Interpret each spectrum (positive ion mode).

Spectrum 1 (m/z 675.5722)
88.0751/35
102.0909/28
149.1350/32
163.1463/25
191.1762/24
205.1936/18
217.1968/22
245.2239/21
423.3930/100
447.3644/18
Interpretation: Small ions: 88.0751 C4H10NO+. Elutes at 15.2 min.

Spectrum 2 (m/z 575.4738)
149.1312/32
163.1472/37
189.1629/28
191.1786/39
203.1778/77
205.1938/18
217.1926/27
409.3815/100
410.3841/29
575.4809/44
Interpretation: No annotation. Elutes at 15.0 min.

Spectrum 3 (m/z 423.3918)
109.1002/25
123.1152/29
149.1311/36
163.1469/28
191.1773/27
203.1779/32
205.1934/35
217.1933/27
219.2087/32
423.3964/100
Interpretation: Formula candidates: C26H51N2O2+ (96% of fragment height). Elutes at 15.1 min.

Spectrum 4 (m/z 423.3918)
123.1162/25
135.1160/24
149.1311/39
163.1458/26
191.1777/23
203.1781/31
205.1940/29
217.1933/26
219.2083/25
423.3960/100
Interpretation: Formula candidates: C26H51N2O2+ (100% of fragment height). Elutes at 15.2 min.

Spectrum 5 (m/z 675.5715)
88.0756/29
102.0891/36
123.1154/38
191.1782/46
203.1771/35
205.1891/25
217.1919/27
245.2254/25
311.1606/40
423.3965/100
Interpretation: Small ions: 88.0756 C4H10NO+. Elutes at 15.3 min.

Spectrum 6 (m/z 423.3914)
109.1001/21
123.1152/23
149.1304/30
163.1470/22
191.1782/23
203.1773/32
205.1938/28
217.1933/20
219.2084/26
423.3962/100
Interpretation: Formula candidates: C26H51N2O2+ (100% of fragment height). Elutes at 15.2 min.

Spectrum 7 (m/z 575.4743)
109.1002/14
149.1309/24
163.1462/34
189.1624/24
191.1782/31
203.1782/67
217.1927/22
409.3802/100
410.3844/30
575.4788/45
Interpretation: Unknown. Elutes at 15.0 min.

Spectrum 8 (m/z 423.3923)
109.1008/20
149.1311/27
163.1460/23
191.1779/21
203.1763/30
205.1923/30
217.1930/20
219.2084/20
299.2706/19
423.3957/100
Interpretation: Formula candidates: C26H51N2O2+ (100% of fragment height). Elutes at 15.2 min.

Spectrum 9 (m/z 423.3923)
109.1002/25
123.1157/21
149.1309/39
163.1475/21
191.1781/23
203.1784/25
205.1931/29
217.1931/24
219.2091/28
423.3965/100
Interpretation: Formula candidates: C26H51N2O2+ (100% of fragment height). Assuming C26H51N2O2+: peaks explained: 219.2091 C16H27+, 205.1931 C15H25+, 203.1784 C15H23+, 191.1781 C14H23+, 163.1475 C12H19+, 149.1309 C11H17+, 123.1157 C9H15+, 109.1002 C8H13+. Elutes at 15.3 min.

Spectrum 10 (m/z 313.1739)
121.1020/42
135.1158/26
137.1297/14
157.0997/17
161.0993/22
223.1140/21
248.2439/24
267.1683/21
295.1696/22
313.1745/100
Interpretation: Losses from the precursor: CH2O2 to 267.1683. Small ions: 121.1020 C9H13+. Elutes at 14.8 min.

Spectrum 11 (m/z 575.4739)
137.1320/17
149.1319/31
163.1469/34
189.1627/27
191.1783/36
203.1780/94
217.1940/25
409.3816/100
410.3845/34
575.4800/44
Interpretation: Unassigned. Elutes at 15.0 min.

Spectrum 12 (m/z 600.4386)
179.0691/5 = C10H11O3+
197.0787/6 = C10H13O4+
225.0752/100 = C11H13O5+
226.0779/12
281.1364/41 = C15H21O5+
282.1391/6
299.1478/4 = C15H23O6+
313.1781/6 = C20H25O3+
411.2729/24 = C23H39O6+
412.2751/8
Interpretation: Best ion formula, uncertain: C33H62NO8+. (p = 0.66). Elutes at 15.0 min.

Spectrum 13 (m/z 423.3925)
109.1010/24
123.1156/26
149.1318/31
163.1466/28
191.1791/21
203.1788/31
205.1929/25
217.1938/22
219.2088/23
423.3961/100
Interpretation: Formula candidates: C26H51N2O2+ (100% of fragment height). Assuming C26H51N2O2+: fragments: 217.1938 C16H25+, 203.1788 C15H23+, 191.1791 C14H23+, 163.1466 C12H19+, 149.1318 C11H17+, 123.1156 C9H15+, 109.1010 C8H13+. Elutes at 15.3 min.

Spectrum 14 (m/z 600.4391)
207.0641/16 = C11H11O4+
225.0739/100 = C11H13O5+
226.0769/13
243.0823/8
264.1195/9
281.1359/22 = C15H21O5+
299.1455/22
337.1992/8
411.2714/28 = C23H39O6+
412.2754/7
Interpretation: Best ion formula, uncertain: C33H62NO8+. (p = 0.66). Elutes at 15.2 min.

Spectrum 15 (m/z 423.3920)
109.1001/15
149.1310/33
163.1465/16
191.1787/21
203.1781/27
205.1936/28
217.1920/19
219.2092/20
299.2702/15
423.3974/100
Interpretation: Formula candidates: C26H51N2O2+ (96% of fragment height). Elutes at 15.1 min.

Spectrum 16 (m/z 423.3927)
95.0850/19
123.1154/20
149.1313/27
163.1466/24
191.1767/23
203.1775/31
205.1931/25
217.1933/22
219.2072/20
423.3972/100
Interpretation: Formula candidates: C26H51N2O2+ (100% of fragment height). Assuming C26H51N2O2+: fragments: 219.2072 C11H27N2O2+, 217.1933 C16H25+, 205.1931 C15H25+, 203.1775 C15H23+, 191.1767 C9H23N2O2+, 163.1466 C12H19+, 149.1313 C11H17+, 123.1154 C9H15+, 95.0850 C7H11+. Elutes at 15.3 min.

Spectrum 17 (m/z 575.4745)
109.1012/20 = C8H13+
149.1313/29 = C11H17+
163.1471/40 = C12H19+
189.1627/31 = C14H21+
191.1781/35 = C14H23+
203.1781/76 = C15H23+
217.1927/22 = C16H25+
409.3805/100 = C30H49+
410.3830/28
575.4794/43 = C40H63O2+ (precursor)
Interpretation: Best ion formula, uncertain: C40H63O2+. A better scan would help confirm this. (p = 0.65). Elutes at 15.1 min.

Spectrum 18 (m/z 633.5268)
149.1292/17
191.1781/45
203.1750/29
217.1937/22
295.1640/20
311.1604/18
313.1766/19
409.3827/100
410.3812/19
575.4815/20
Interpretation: Unassigned. Elutes at 15.3 min.

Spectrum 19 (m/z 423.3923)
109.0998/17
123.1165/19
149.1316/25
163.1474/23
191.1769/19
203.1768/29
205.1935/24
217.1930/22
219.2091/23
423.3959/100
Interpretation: Formula candidates: C26H51N2O2+ (100% of fragment height). Assuming C26H51N2O2+: fragments: 219.2091 C16H27+, 205.1935 C15H25+, 163.1474 C12H19+, 149.1316 C11H17+, 123.1165 C9H15+, 109.0998 C8H13+. Elutes at 15.2 min.

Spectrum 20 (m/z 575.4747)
149.1315/25 = C11H17+
163.1469/36 = C12H19+
189.1624/29 = C14H21+
191.1781/33 = C14H23+
203.1779/69 = C15H23+
205.1925/15 = C15H25+
217.1933/20 = C16H25+
409.3805/100 = C30H49+
410.3845/33
575.4790/46 = C40H63O2+ (precursor)
Interpretation: C40H63O2+; most likely C40H62O2 as [M+H]+. No structure assigned. A better scan would help confirm this. (p = 0.72). Elutes at 15.0 min.

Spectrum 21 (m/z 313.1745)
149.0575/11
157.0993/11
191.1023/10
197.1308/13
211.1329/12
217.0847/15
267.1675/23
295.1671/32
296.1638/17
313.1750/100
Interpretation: Losses from the precursor: CH2O2 to 267.1675. Elutes at 15.2 min.

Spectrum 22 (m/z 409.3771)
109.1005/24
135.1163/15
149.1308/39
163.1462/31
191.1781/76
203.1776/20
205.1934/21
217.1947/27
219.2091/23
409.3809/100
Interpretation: Formula candidates: C25H49N2O2+ (92% of fragment height). Elutes at 15.1 min.

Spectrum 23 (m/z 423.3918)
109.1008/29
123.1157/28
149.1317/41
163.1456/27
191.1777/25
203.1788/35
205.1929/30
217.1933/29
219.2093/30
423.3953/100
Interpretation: Formula candidates: C26H51N2O2+ (100% of fragment height). Elutes at 15.2 min.

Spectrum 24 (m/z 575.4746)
109.1004/19 = C8H13+
149.1311/34 = C11H17+
163.1466/37 = C12H19+
189.1618/23 = C14H21+
191.1787/39 = C14H23+
203.1774/83 = C15H23+
217.1924/25 = C16H25+
409.3810/100 = C30H49+
410.3813/30
575.4813/45 = C40H63O2+ (precursor)
Interpretation: Best ion formula, uncertain: C40H63O2+. A better scan would help confirm this. (p = 0.73). Elutes at 15.1 min.

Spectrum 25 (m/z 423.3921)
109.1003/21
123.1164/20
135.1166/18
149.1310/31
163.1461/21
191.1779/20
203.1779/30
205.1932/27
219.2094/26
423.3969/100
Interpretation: Formula candidates: C26H51N2O2+ (100% of fragment height). Elutes at 15.1 min.

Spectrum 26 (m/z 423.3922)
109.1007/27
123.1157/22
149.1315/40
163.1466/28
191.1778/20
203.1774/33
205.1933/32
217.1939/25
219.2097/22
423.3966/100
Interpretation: Formula candidates: C26H51N2O2+ (97% of fragment height). Elutes at 15.3 min.

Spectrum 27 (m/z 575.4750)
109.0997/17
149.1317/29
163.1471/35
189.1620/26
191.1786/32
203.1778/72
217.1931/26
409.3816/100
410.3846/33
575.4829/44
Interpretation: Formula candidates: C35H63N2O4+ (100% of fragment height). Elutes at 14.8 min.

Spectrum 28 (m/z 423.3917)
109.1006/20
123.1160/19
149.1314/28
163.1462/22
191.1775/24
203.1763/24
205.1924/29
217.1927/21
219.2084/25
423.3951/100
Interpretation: Formula candidates: C26H51N2O2+ (96% of fragment height). Elutes at 15.2 min.

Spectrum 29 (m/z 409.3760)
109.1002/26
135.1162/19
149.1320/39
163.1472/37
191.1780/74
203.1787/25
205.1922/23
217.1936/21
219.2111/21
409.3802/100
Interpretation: Formula candidates: C25H49N2O2+ (93% of fragment height). Elutes at 14.8 min.

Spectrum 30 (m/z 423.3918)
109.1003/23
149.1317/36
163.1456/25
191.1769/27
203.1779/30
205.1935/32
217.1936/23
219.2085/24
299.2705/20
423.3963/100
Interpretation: Formula candidates: C26H51N2O2+ (100% of fragment height). Elutes at 15.1 min.

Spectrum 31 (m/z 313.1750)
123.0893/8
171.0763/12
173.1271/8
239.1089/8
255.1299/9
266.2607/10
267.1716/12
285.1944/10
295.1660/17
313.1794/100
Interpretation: Formula candidates: C15H25N2O5+ (42% of fragment height). Losses from the precursor: H2O to 295.1660, CH2O2 to 267.1716. Elutes at 14.8 min.

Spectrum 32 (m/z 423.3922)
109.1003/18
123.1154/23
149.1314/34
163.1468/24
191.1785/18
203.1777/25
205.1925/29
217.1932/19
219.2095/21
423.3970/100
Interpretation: Formula candidates: C26H51N2O2+ (96% of fragment height). Elutes at 15.3 min.

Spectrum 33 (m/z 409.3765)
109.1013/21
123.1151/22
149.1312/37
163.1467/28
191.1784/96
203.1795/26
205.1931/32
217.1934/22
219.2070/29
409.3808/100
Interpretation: Formula candidates: C25H49N2O2+ (90% of fragment height). Elutes at 14.9 min.

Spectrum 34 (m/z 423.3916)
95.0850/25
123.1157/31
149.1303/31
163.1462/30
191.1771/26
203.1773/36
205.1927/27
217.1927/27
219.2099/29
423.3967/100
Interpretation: Formula candidates: C26H51N2O2+ (96% of fragment height). Elutes at 15.2 min.

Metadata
Source: Euphorbia lathyris
Instrument: Maxis II q-TOF
Study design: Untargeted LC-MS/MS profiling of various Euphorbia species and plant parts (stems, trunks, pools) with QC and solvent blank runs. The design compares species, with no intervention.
Preparation in this study: Plant extracts analysed on a Maxis II q-TOF with MS2 acquisition; solvent blanks and pooled QC injections interspersed.
Material: stem
Data set: Various plant parts
Keywords: Euphorbia, LC-MS
